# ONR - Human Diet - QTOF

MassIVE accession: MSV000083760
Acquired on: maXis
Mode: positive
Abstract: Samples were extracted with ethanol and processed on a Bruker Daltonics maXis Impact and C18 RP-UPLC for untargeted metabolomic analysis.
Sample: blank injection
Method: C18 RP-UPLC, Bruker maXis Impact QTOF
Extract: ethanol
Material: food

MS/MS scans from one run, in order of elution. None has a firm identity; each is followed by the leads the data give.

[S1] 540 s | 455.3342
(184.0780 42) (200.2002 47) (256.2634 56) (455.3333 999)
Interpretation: Tentative composition C24H48NaO6+. This ion alone may not settle the call.

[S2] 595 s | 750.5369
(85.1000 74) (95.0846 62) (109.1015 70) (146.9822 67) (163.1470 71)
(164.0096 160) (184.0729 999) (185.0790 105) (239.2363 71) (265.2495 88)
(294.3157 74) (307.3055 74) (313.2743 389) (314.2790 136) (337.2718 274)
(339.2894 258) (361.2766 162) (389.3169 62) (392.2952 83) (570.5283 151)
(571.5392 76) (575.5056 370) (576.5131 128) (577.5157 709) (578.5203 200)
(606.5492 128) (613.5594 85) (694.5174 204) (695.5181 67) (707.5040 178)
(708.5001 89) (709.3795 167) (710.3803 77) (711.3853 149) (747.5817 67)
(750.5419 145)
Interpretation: Low-mass fragments fit 109.1015 C8H13+.

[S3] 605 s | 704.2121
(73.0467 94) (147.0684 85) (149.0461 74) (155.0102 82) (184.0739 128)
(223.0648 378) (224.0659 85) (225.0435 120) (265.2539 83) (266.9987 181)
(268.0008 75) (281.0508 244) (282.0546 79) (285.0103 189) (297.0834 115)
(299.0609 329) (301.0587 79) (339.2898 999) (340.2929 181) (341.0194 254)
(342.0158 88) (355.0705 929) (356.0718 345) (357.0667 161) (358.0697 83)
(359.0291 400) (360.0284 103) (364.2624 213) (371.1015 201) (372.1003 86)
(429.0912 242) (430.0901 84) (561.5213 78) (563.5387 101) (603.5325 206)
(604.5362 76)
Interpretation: Low-mass fragments fit 149.0461 C6H5N4O+.

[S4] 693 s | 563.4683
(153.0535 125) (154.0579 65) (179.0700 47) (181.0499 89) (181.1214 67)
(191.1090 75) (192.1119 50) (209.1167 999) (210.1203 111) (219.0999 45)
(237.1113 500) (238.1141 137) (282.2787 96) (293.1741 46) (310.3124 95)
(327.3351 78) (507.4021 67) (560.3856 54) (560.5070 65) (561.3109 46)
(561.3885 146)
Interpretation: Candidate ion formulas, none certain: C35H63O5+, score 0.36.
